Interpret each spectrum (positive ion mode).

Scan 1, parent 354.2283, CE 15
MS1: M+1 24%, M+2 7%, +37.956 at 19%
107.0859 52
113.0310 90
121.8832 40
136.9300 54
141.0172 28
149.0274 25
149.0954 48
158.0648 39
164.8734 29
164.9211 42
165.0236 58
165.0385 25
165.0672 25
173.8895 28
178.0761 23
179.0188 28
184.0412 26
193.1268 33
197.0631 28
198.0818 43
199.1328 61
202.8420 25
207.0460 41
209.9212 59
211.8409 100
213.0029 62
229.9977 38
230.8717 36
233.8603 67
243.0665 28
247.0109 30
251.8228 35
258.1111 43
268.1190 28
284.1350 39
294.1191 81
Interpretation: Best ion formula, uncertain: C19H32NO5+. This scan alone may not settle the call. Much of the strong signal is not assigned to this ion. Retention time: 4.1 min.

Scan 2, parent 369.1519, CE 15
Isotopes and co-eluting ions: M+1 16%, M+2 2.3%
105.1177 4
106.0775 4
107.0857 26 C8H11+
109.1028 16
118.0714 7
129.1514 5
135.1160 28 C10H15+
135.1212 4
136.1214 4
158.8986 3
164.9886 4
167.1386 4
178.9064 7
178.9376 4
181.0123 21
182.0168 3
193.1199 59 C10H18NaO2+
194.1249 5
199.0226 74
217.0311 100 C6H10NaO7+
218.0362 12
233.0843 4
243.0601 5
245.8086 4
248.1054 5
279.0599 4
287.9063 3
299.2485 4
303.1307 3
318.2695 5
329.0362 6
329.8575 4
330.1948 4
344.0935 3
344.3294 4
369.1502 44 C16H26NaO8+ precursor
Interpretation: Best ion formula, uncertain: C16H26NaO8+. Estimated probability 0.84. Retention time: 4.1 min.

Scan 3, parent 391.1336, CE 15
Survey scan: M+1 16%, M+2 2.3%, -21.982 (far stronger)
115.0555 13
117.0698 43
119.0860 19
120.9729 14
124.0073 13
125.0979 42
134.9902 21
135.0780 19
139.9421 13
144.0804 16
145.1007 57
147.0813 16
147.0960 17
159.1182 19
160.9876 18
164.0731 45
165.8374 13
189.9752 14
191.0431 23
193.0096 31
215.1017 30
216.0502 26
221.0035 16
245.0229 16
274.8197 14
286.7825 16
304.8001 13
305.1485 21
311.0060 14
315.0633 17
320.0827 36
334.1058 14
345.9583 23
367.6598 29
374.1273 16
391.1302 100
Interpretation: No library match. No formula scored well. Losses from the precursor: C6H8O6 to 215.1017. Low-mass fragments fit 159.1182 C12H15+, 119.0860 C9H11+, 117.0698 C9H9+, 115.0555 C9H7+. Retention time: 4.2 min.

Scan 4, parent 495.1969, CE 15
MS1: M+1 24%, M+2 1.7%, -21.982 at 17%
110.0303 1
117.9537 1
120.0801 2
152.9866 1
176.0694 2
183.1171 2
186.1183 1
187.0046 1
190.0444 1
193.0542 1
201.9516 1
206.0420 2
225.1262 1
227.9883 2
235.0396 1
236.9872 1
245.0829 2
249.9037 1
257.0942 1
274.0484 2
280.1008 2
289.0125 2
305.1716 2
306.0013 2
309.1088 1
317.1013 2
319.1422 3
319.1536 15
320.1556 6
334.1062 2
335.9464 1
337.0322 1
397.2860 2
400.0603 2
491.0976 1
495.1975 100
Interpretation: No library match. Candidate ion formulas, none certain: C23H31N2O10+ (score 0.09, explains 84%). Retention time: 4.2 min.

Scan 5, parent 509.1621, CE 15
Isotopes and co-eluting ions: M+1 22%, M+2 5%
333.1310 100 C16H22NaO6+
334.1347 21
335.1326 2
Interpretation: Best ion formula, uncertain: C22H30NaO12+. Estimated probability 0.85. Retention time: 4.2 min.

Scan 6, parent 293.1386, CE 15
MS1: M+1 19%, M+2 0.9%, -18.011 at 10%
102.0471 5
110.0371 5
111.0428 13 C6H7O2+
119.0471 6
120.0534 4
123.0827 4
135.0775 4
136.0506 7
139.0412 4
142.0734 5
148.9239 4
151.0709 4
151.0764 19 C9H11O2+
153.0584 5
154.0612 24
161.0541 5
161.0958 5 C11H13O+
163.9795 4
164.0492 6
169.0871 5 C9H13O3+
170.0536 6
170.9688 5
173.0584 5 C11H9O2+
181.0897 7
182.0586 7
185.1370 4
187.0784 5
191.0717 7 C11H11O3+
197.0810 100 C10H13O4+ loss of C6H8O
198.0849 8
201.0900 6 C13H13O2+ loss of C3H8O3
221.0837 4
243.0999 5 C15H15O3+ loss of CH6O2
252.0092 8
261.1094 5
284.0246 7
Interpretation: Best ion formula, uncertain: C16H21O5+. Estimated probability 0.58. Retention time: 4.3 min.

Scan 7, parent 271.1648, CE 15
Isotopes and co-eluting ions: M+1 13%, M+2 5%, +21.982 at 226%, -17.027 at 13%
101.1267 3
102.0448 3
104.8459 4
105.9963 3
125.0940 7
129.0652 6 C5H9N2O2+
129.9612 3
130.0503 100 C5H8NO3+
130.0731 5
130.9074 3
132.0531 4
132.9022 9
134.0979 4 C9H12N+
136.0830 4
144.0645 7 C6H10NO3+
144.1015 3
145.1000 4
147.0711 10
150.9134 6
151.9902 5
153.0190 5
159.0684 4
169.1026 5
180.1393 5 C11H18NO+ loss of C2H5NO3
187.0758 4
197.1017 3
199.1390 5
202.0788 6
207.1056 3
212.8471 4
217.0052 5
222.7950 3
227.1837 4
241.0772 4
245.8890 4
251.8120 4
Interpretation: C13H23N2O4+; most likely C13H22N2O4 as [M+H]+. No structure assigned. Class: Carboxylic acids and derivatives. This scan alone may not settle the call. Estimated probability 0.88. Retention time: 4.3 min.

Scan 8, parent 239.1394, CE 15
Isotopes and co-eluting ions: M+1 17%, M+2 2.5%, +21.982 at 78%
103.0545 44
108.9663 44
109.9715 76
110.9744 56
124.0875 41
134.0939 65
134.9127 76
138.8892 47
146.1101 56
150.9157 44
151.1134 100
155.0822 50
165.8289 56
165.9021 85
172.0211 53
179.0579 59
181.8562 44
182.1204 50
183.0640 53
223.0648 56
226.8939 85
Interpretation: The ion is C12H19N2O3+. This scan alone may not settle the call. Much of the strong signal is not assigned to this ion. Retention time: 4.3 min.

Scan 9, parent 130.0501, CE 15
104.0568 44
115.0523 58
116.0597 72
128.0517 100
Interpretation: Best ion formula, uncertain: C5H8NO3+. Much of the strong signal is not assigned to this ion. The spectrum may be mixed. Retention time: 4.3 min.

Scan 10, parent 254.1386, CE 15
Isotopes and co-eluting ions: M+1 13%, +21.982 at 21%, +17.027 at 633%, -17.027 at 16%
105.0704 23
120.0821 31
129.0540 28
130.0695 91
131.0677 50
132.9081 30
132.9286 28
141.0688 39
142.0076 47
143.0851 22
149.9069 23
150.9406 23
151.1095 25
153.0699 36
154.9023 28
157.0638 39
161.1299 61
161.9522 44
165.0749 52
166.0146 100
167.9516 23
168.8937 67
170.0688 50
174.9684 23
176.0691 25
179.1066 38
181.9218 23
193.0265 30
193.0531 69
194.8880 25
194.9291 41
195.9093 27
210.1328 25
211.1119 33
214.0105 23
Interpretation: Best ion formula, uncertain: C13H20NO4+. This scan alone may not settle the call. Much of the strong signal is not assigned to this ion. Retention time: 4.4 min.

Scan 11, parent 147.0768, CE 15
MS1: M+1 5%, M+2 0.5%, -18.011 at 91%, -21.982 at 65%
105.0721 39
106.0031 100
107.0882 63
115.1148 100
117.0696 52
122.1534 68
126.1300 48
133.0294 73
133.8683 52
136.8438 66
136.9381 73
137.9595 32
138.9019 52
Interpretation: Best ion formula, uncertain: C5H11N2O3+. May be an in-source fragment. Much of the strong signal is not assigned to this ion. Retention time: 4.4 min.

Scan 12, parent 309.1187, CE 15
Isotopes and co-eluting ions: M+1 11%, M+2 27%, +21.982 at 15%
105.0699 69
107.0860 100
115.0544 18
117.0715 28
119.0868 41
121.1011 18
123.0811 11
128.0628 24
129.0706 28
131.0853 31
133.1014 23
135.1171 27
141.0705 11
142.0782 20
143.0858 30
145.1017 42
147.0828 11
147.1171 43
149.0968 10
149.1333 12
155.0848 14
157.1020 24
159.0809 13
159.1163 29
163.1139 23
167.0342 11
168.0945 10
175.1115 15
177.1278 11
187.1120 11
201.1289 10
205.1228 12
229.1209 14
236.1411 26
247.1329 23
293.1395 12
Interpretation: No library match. Candidate ion formulas, none certain: C12H21O9+ (score 0.43, explains 82%); C13H17N4O5+ (score 0.16, explains 86%). Low-mass fragments fit 157.1020 C12H13+, 149.1333 C11H17+, 147.1171 C11H15+, 145.1017 C11H13+, 143.0858 C11H11+, 141.0705 C11H9+, 135.1171 C10H15+, 133.1014 C10H13+, 129.0706 C10H9+, 121.1011 C9H13+, 119.0868 C9H11+, 115.0544 C9H7+, 107.0860 C8H11+, 105.0699 C8H9+. Retention time: 4.5 min.

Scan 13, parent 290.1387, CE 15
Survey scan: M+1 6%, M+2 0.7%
105.0701 79 C8H9+
107.0858 41 C8H11+
115.0543 45 C9H7+
117.0705 40 C9H9+
119.0855 32 C9H11+
127.0548 27 C10H7+
128.0626 71
129.0686 66 C10H9+
130.0770 22
131.0498 34 C9H7O+
131.0860 59 C10H11+
141.0703 34 C11H9+
142.0779 22
143.0856 63 C11H11+
145.1026 41 C11H13+
149.0952 19 C10H13O+
149.1340 24 C11H17+
151.0478 100
152.0319 58
155.0877 38
157.1000 45 C12H13+
159.0814 26 C11H11O+
159.1160 40 C12H15+
161.0584 22
169.0615 18
171.0822 34
177.1275 22 C12H17O+
185.0963 24 C13H13O+
187.1128 24 C13H15O+
197.0803 21 C10H13O4+ loss of C6H7N
201.1283 19 C14H17O+ loss of C2H3NO3
203.0707 44 C12H11O3+ loss of C4H9NO
247.1321 22 C15H19O3+ loss of HNCO
275.1321 18
276.1195 89
276.1263 30
Interpretation: Best ion formula, uncertain: C16H20NO4+. Estimated probability 0.57. Retention time: 4.5 min.

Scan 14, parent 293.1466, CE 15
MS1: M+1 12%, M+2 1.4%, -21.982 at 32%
105.0697 16 C8H9+
106.0732 6
107.0860 7 C8H11+
115.0546 19 C9H7+
117.0705 6 C9H9+
119.0868 6 C9H11+
128.0629 14
129.0656 5
129.0709 14 C10H9+
131.0861 23 C10H11+
133.1014 8 C10H13+
137.0605 8 C8H9O2+
139.0391 6 C7H7O3+
141.0694 11 C11H9+
142.0777 5
143.0845 7
145.1019 9 C11H13+
149.0987 5
151.0481 28 C5H8N2NaO2+
152.0332 7
155.0860 7 C12H11+
157.0656 6 C11H9O+
157.1011 6 C12H13+
159.0804 11 C11H11O+
159.1170 8 C12H15+
161.0963 7 C11H13O+
169.0564 11
189.1271 5
197.0806 8 C10H13O4+ loss of C3H9N2Na
201.1279 7
203.0710 13
204.0735 8
217.1235 6
275.1369 6 C13H20N2NaO3+ loss of H2O
276.1228 11 C13H19NNaO4+ loss of NH3
293.1467 100 C13H22N2NaO4+ precursor
Interpretation: C13H22N2NaO4+; most likely C13H22N2O4 as [M+Na]+. No structure assigned. Class: Carboxylic acids and derivatives. Another ion of the same compound would help confirm this. Estimated probability 0.83. Retention time: 4.5 min.

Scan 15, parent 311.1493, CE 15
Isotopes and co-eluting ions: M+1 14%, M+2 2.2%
105.0702 46 C8H9+
107.0860 100 C8H11+
109.0669 10
109.1020 14 C8H13+
111.0449 14 C6H7O2+
115.0534 10 C9H7+
117.0694 14 C9H9+
119.0846 30 C9H11+
121.1007 18 C9H13+
128.0631 11
129.0676 13
131.0860 21 C10H11+
133.1020 25 C10H13+
135.0799 12 C9H11O+
135.1170 38 C10H15+
143.0856 36 C11H11+
144.0898 9
145.1016 36 C11H13+
147.1172 25 C11H15+
157.1015 10 C12H13+
159.0812 12 C11H11O+
159.1161 29 C12H15+
161.1317 9 C12H17+
163.1127 31 C11H15O+
165.1286 9 C11H17O+
177.1290 9 C12H17O+
201.1283 15 C14H17O+
203.1046 10
205.1216 15 C13H17O2+
223.1329 15 C13H19O3+ loss of C3H4O3
229.1220 21 C15H17O2+ loss of CH6O4
236.1380 18
247.1330 30 C15H19O3+ loss of CH2O2 + H2O
265.1422 10 C15H21O4+ loss of CH2O2
275.1264 13 C16H19O4+ loss of 2 H2O
293.1363 18 C16H21O5+ loss of H2O
Interpretation: C16H23O6+; most likely C16H22O6 as [M+H]+. No structure assigned. Estimated probability 0.88. Retention time: 4.5 min.

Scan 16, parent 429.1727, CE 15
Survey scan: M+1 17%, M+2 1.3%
191.0733 2
193.1296 3
209.0846 4
219.1047 3
231.0444 3
253.1413 100 C12H22NaO4+
254.1449 16
272.0804 2
321.9554 2
356.3340 3
385.1167 3
389.8698 2
411.1621 2
429.1721 19 C18H30NaO10+ precursor
Interpretation: The ion is C18H30NaO10+. This scan alone may not settle the call. Estimated probability 0.96. Retention time: 4.6 min.

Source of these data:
MS platform: Waters SYNAPT G2-S
